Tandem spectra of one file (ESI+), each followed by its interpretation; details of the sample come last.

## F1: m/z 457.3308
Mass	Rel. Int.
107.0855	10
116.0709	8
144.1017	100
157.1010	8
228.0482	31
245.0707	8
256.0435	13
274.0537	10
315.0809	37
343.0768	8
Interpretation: Composition C29H45O4+; not identified further. A better scan would help confirm this. Some main peaks are unassigned, so the spectrum may be mixed. tR 4.2 min.

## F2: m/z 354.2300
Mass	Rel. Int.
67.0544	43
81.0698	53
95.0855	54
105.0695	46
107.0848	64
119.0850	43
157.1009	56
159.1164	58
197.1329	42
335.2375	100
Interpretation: Small ions: 159.1164 C12H15+, 119.0850 C9H11+, 107.0848 C8H11+, 105.0695 C8H9+, 95.0855 C7H11+, 81.0698 C6H9+, 67.0544 C5H7+. No formula scored well. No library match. tR 4.2 min.

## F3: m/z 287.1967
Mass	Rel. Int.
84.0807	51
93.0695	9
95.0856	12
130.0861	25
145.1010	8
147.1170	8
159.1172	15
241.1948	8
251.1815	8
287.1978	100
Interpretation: Ion formula probably C14H27N2O4+. tR 4.3 min.
Assigned peaks: 287.1978 C14H27N2O4+ (precursor) | 159.1172 C12H15+ loss of C2H12N2O4 | 147.1170 C11H15+ loss of C3H12N2O4 | 145.1010 C11H13+ loss of C3H14N2O4 | 130.0861 C6H12NO2+ loss of C8H15NO2 | 95.0856 C7H11+ loss of C7H16N2O4 | 93.0695 C7H9+ loss of C7H18N2O4 | 84.0807 C5H10N+
Possible structures for C14H26N2O4 [M+H]+ (probability): 6-amino-2-(8-oxooctanoylamino)hexanoic acid, NCCCCC(NC(=O)CCCCCCC=O)C(=O)O (0.49) | none of these (0.51)

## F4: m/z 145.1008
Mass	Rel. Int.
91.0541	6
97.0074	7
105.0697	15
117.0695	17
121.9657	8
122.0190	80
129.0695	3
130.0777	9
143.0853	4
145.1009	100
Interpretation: Composition C11H13+; not identified further. tR 4.3 min.

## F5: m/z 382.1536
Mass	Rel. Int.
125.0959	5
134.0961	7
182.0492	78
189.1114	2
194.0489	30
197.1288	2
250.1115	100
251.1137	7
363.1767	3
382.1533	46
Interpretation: Likely CSc1nc(NCC=C(C)C)c2ncn(C3OC(CO)C(O)C3O)c2n1 (C16H23N5O4S, [M+H]+). Class: Purine nucleosides. tR 4.3 min.
Assigned peaks: 382.1533 C16H24N5O4S+ (precursor) | 250.1115 C11H16N5S+ loss of C5H8O4 | 182.0492 C6H8N5S+ | 134.0961 C9H12N+ | 125.0959 C8H13O+
Possible structures for C16H23N5O4S [M+H]+ (probability): CSc1nc(NCC=C(C)C)c2ncn(C3OC(CO)C(O)C3O)c2n1 (0.74) | none of these (0.26)

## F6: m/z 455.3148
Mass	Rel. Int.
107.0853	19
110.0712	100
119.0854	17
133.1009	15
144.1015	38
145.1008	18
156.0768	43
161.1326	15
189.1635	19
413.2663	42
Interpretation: Small ions: 161.1326 C12H17+, 156.0768 C6H10N3O2+, 145.1008 C11H13+, 144.1015 C7H14NO2+, 133.1009 C10H13+, 119.0854 C9H11+, 110.0712 C5H8N3+, 107.0853 C8H11+. Possible markers: 110.0712 (histidine immonium). No formula scored well. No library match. tR 4.3 min.

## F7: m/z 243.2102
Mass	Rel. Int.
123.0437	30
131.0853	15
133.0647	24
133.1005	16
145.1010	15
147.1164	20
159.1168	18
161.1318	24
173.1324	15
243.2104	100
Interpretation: Composition C18H27+; not identified further. tR 4.4 min.
Assigned peaks: 243.2104 C18H27+ (precursor) | 173.1324 C13H17+ loss of C5H10 | 161.1318 C12H17+ loss of C6H10 | 159.1168 C12H15+ loss of C6H12 | 147.1164 C11H15+ loss of C7H12 | 145.1010 C11H13+ loss of C7H14 | 133.1005 C10H13+ loss of C8H14 | 131.0853 C10H11+ loss of C8H16

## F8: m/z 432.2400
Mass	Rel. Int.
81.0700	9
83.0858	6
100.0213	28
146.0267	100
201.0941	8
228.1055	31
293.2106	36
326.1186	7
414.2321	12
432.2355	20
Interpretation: Ion formula probably C21H38NO6S+. A better scan would help confirm this. tR 4.4 min.
Assigned peaks: 414.2321 C21H36NO5S+ loss of H2O | 293.2106 C18H29O3+ loss of C3H9NO3S | 228.1055 C11H18NO2S+ | 201.0941 C10H17O2S+ | 146.0267 C5H8NO2S+ | 100.0213 C4H6NS+ | 83.0858 C6H11+ | 81.0700 C6H9+

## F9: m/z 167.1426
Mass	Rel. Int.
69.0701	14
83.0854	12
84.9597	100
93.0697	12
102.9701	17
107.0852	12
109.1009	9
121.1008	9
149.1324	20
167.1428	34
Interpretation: Composition C11H19O+; not identified further. Some main peaks are unassigned, so the spectrum may be mixed. tR 4.4 min.

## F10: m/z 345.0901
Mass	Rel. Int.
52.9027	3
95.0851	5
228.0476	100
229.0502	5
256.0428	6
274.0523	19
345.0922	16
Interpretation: C17H17N2O4S+; most likely C17H16N2O4S as [M+H]+. No structure assigned. A better scan would help confirm this. tR 4.4 min.
Assigned peaks: 345.0922 C17H17N2O4S+ (precursor) | 274.0523 C14H12NO3S+ loss of C3H5NO | 256.0428 C14H10NO2S+ loss of C3H7NO2 | 228.0476 C13H10NOS+ loss of C4H7NO3 | 95.0851 C7H11+

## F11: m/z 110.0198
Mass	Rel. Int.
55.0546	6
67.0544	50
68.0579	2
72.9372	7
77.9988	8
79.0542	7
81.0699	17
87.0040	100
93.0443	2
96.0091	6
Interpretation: No formula scored well. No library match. tR 4.5 min.

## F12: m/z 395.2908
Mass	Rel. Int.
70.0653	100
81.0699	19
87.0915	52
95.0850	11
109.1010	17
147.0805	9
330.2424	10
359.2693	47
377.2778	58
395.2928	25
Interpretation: C22H39N2O4+; most likely C22H38N2O4 as [M+H]+. No structure assigned. tR 4.5 min.
Assigned peaks: 395.2928 C22H39N2O4+ (precursor) | 377.2778 C22H37N2O3+ loss of H2O | 359.2693 C22H35N2O2+ loss of 2 H2O | 330.2424 C21H32NO2+ loss of CH7NO2 | 147.0805 C10H11O+ | 109.1010 C8H13+ | 95.0850 C7H11+ | 87.0915 C4H11N2+ | 81.0699 C6H9+ | 70.0653 C4H8N+

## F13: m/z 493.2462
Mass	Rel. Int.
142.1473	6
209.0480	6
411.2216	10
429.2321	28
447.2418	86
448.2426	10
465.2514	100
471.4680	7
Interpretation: Neutral losses: CO to 465.2514, CH2O2 to 447.2418, CH2O2 + H2O to 429.2321. Ranked ion formulas (unconfirmed): C23H43O7P2+ 0.32. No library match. tR 4.5 min.

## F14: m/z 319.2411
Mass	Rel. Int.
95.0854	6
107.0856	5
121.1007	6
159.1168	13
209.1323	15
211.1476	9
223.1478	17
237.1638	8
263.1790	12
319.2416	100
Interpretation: Ion formula probably C24H31+. tR 4.5 min.
Assigned peaks: 319.2416 C24H31+ (precursor) | 263.1790 C20H23+ loss of C4H8 | 237.1638 C18H21+ loss of C6H10 | 223.1478 C17H19+ loss of C7H12 | 211.1476 C16H19+ loss of C8H12 | 209.1323 C16H17+ loss of C8H14 | 159.1168 C12H15+ loss of C12H16 | 121.1007 C9H13+ loss of C15H18 | 107.0856 C8H11+ | 95.0854 C7H11+

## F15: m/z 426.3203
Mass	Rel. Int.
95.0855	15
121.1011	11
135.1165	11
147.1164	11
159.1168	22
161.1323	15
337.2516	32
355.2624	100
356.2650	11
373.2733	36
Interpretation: Likely Muricholic acid, CC(CCC(=O)O)C1CCC2C3C(O)C(O)C4CC(O)CCC4(C)C3CCC12C (C24H40O5, [M+NH4]+). Class: Steroids and steroid derivatives. tR 4.5 min.
Assigned peaks: 373.2733 C24H37O3+ loss of 2 H2O + NH3 | 355.2624 C24H35O2+ loss of H9NO3 | 337.2516 C24H33O+ loss of H11NO4 | 161.1323 C12H17+ | 159.1168 C12H15+ | 147.1164 C11H15+ | 135.1165 C10H15+ | 121.1011 C9H13+ | 95.0855 C7H11+
Possible structures for C24H40O5 [M+NH4]+ (probability): Muricholic acid, CC(CCC(=O)O)C1CCC2C3C(O)C(O)C4CC(O)CCC4(C)C3CCC12C (0.73) | CC(CCC(=O)O)C1CCC2C3C(O)CC4CC(O)CCC4(C)C3C(O)CC12C (0.05) | none of these (0.22)

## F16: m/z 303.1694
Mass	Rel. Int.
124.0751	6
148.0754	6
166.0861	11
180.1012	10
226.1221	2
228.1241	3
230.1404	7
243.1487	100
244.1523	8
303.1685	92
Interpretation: [M+H]+ of C17H22N2O3; a weak lead is CCC1=C(C)C(=O)NC1=Cc1[nH]c(C)c(CCC(=O)O)c1C or something close to it. Class: Tetrapyrroles and derivatives. tR 4.5 min.
Assigned peaks: 303.1685 C17H23N2O3+ (precursor) | 243.1487 C15H19N2O+ loss of C2H4O2 | 180.1012 C10H14NO2+ loss of C7H9NO | 166.0861 C9H12NO2+ loss of C8H11NO | 148.0754 C9H10NO+ loss of C8H13NO2 | 124.0751 C7H10NO+ loss of C10H13NO2
Possible structures for C17H22N2O3 [M+H]+ (probability): CCC1=C(C)C(=O)NC1=Cc1[nH]c(C)c(CCC(=O)O)c1C (0.29) | CCC1=C(CC)C(=Cc2[nH]cc(CCC(=O)O)c2C)NC1=O (0.05) | CCC1=C(C)C(=O)NC1=Cc1cc(C)c(CCCC(=O)O)[nH]1 (0.04) | none of these (0.62)

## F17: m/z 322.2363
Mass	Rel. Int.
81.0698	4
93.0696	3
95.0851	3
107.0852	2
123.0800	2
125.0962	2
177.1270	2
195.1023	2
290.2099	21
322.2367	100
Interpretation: Ion formula probably C19H32NO3+. A better scan would help confirm this. tR 4.6 min.
Assigned peaks: 322.2367 C19H32NO3+ (precursor) | 290.2099 C18H28NO2+ loss of CH4O | 195.1023 C11H15O3+ loss of C8H17N | 177.1270 C12H17O+ loss of C7H15NO2 | 125.0962 C8H13O+ loss of C11H19NO2 | 123.0800 C8H11O+ loss of C11H21NO2 | 107.0852 C8H11+ | 95.0851 C7H11+ | 93.0696 C7H9+ | 81.0698 C6H9+
Possible structures for C19H28O3 [M+NH4]+ (probability): 7a hydroxy dhea, CC12CCC3C(C(O)C=C4CC(O)CCC43C)C1CCC2=O (0.13) | none of these (0.87)

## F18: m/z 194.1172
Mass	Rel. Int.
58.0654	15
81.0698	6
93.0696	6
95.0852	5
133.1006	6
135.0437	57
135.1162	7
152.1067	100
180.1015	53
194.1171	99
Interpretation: Ion formula probably C11H16NO2+. tR 4.6 min.
Assigned peaks: 194.1171 C11H16NO2+ (precursor) | 180.1015 C10H14NO2+ loss of CH2 | 152.1067 C9H14NO+ loss of C2H2O | 135.1162 C10H15+ loss of CHNO2 | 135.0437 C8H7O2+ loss of C3H9N | 133.1006 C10H13+ loss of CH3NO2 | 95.0852 C7H11+ loss of C4H5NO2 | 93.0696 C7H9+ loss of C4H7NO2 | 81.0698 C6H9+ loss of C5H7NO2 | 58.0654 C3H8N+ loss of C8H8O2

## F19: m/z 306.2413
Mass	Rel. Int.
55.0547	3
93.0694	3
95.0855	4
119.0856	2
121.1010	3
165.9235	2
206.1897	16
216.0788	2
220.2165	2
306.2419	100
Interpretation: Composition C19H32NO2+; not identified further. A better scan would help confirm this. tR 4.6 min.
Assigned peaks: 306.2419 C19H32NO2+ (precursor) | 206.1897 C14H24N+ loss of C5H8O2 | 121.1010 C9H13+ loss of C10H19NO2 | 119.0856 C9H11+ loss of C10H21NO2 | 95.0855 C7H11+ | 93.0694 C7H9+ | 55.0547 C4H7+

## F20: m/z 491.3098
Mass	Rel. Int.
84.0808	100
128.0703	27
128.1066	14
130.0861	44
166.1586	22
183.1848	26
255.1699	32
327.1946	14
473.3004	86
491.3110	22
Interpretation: Ion formula probably C27H43N2O6+. tR 4.6 min.
Assigned peaks: 491.3110 C27H43N2O6+ (precursor) | 473.3004 C27H41N2O5+ loss of H2O | 327.1946 C21H27O3+ loss of C6H16N2O3 | 255.1699 C13H23N2O3+ | 183.1848 C11H23N2+ | 166.1586 C11H20N+ | 130.0861 C6H12NO2+ | 128.1066 C7H14NO+ | 128.0703 C6H10NO2+ | 84.0808 C5H10N+

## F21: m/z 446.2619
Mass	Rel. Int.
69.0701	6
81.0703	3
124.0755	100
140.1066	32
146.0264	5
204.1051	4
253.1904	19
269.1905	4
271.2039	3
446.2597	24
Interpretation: Small ions: 140.1066 C8H14NO+, 124.0755 C7H10NO+, 69.0701 C5H9+. No formula scored well. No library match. tR 4.7 min.

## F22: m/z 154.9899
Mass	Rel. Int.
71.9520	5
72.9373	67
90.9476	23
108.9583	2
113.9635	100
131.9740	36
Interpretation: Likely inorganic or metal-containing ion. tR 4.7 min.

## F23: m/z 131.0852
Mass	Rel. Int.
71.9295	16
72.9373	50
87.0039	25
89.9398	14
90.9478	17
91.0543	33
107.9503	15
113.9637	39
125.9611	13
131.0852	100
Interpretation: Small ions: 91.0543 C7H7+. Possible markers: 91.0543 (benzyl or tropylium). No formula scored well. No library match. tR 4.7 min.

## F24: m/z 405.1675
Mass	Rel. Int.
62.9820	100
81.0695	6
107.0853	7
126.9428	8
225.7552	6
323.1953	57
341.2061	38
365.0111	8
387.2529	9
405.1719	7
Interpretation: Small ions: 107.0853 C8H11+, 81.0695 C6H9+. No formula scored well. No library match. tR 4.8 min.

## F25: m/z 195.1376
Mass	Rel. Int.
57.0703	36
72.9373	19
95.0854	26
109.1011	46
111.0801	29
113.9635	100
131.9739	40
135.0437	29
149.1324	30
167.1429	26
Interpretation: C12H19O2+; most likely C12H18O2 as [M+H]+. No structure assigned. tR 4.8 min.
Assigned peaks: 167.1429 C11H19O+ loss of CO | 149.1324 C11H17+ loss of CH2O2 | 111.0801 C7H11O+ loss of C5H8O | 109.1011 C8H13+ loss of C4H6O2 | 95.0854 C7H11+ loss of C5H8O2 | 57.0703 C4H9+ loss of C8H10O2

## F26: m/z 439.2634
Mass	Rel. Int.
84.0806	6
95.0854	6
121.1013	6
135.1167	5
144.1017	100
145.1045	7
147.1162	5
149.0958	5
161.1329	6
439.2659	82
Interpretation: Small ions: 161.1329 C12H17+, 149.0958 C10H13O+, 147.1162 C11H15+, 144.1017 C7H14NO2+, 121.1013 C9H13+, 95.0854 C7H11+, 84.0806 C5H10N+. No formula scored well. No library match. tR 4.8 min.

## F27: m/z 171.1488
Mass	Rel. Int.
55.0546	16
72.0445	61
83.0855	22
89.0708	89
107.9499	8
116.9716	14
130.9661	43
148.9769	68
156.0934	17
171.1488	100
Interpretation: [M+H]+ of C9H18N2O; best candidate, uncertain: 3-Cyclohexyl-1,1-dimethylurea, CN(C)C(=O)NC1CCCCC1. tR 4.8 min.
Assigned peaks: 171.1488 C9H19N2O+ (precursor) | 89.0708 C3H9N2O+ loss of C6H10 | 83.0855 C6H11+ loss of C3H8N2O | 72.0445 C3H6NO+ loss of C6H13N | 55.0546 C4H7+ loss of C5H12N2O
Possible structures for C9H18N2O [M+H]+ (probability): 3-Cyclohexyl-1,1-dimethylurea, CN(C)C(=O)NC1CCCCC1 (0.59) | none of these (0.41)

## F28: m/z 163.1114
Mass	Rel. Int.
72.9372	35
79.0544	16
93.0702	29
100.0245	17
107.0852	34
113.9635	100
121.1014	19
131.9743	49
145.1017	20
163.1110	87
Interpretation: Ion formula probably C11H15O+. tR 4.8 min.

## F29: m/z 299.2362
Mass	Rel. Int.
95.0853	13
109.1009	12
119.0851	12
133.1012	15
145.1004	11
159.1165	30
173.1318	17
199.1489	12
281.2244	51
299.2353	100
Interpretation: Composition C21H31O+; not identified further. Class: Steroids and steroid derivatives. tR 4.8 min.
Assigned peaks: 299.2353 C21H31O+ (precursor) | 199.1489 C15H19+ loss of C6H12O | 173.1318 C13H17+ loss of C8H14O | 159.1165 C12H15+ loss of C9H16O | 145.1004 C11H13+ loss of C10H18O | 133.1012 C10H13+ loss of C11H18O | 119.0851 C9H11+ loss of C12H20O | 109.1009 C8H13+ loss of C13H18O | 95.0853 C7H11+
Possible structures for C21H32O2 [M+H-H2O]+ (probability): 5beta-pregnan-3,20-dione, CC(=O)C1CCC2C3CCC4CC(=O)CCC4(C)C3CCC12C (0.21) | CC(=O)C1CCC2C3CC=C4CCCCC4(C)C3C(O)CC12C (0.07) | CC(=O)C1CCC2C3CCC4CC=CCC4(C)C3CC(O)C12C (in silico) (0.03) | none of these (0.69)

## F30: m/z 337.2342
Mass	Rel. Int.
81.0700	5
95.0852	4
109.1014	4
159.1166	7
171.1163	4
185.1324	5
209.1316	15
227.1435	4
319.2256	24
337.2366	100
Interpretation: Small ions: 109.1014 C8H13+, 95.0852 C7H11+, 81.0700 C6H9+. No formula scored well. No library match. tR 4.8 min.

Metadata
Species: Mus musculus
Mass spectrometer: Q Exactive
Study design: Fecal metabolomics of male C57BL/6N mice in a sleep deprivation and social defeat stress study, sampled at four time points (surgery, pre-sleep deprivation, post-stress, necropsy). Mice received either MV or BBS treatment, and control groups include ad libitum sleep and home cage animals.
Time: necropsy
Sleep: sleep deprivation
Material: stool
Extract: methanol-water (1:1)
Method: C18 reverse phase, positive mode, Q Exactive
Treatment: MV
Latitude and longitude as deposited: 42.06 N, 87.67 W
Strain: C57BL/6N
Project: ONR Primary - Stool
Keywords: sleep, GNPS, ONR, Stool, Metabolomics
